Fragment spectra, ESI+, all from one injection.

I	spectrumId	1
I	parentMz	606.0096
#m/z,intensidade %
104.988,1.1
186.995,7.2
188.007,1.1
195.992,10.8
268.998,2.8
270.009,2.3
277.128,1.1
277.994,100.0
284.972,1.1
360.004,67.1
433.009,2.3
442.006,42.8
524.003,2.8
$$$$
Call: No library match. Ranked ion formulas (unconfirmed): C18H18NNaO19P+, score 0.15. Retention time: 5.1 min.

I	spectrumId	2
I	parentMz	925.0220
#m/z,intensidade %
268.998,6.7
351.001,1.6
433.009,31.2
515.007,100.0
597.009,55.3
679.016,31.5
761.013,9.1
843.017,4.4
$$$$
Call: Probably not a sample metabolite as such: salt cluster ion, C22H33O22Na12+. Retention time: 5.1 min.

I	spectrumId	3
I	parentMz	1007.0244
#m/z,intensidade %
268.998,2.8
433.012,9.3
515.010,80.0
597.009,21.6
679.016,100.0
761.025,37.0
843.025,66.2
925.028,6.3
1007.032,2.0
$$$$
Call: Probably not a sample metabolite as such: salt cluster ion, C24H36O24Na13+. Retention time: 5.1 min.

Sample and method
Organism or sample type: Homo sapiens
Mass spectrometer: ABI Sciex 6600 TripleTOF
Genotype: circLARP2 knockout
Strain: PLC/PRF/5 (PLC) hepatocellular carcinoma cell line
Material: Cultured cells
This injection: chromatography: HILIC; ACQUITY UPLC BEH Amide (100 x 2.1mm,1.7um)
Data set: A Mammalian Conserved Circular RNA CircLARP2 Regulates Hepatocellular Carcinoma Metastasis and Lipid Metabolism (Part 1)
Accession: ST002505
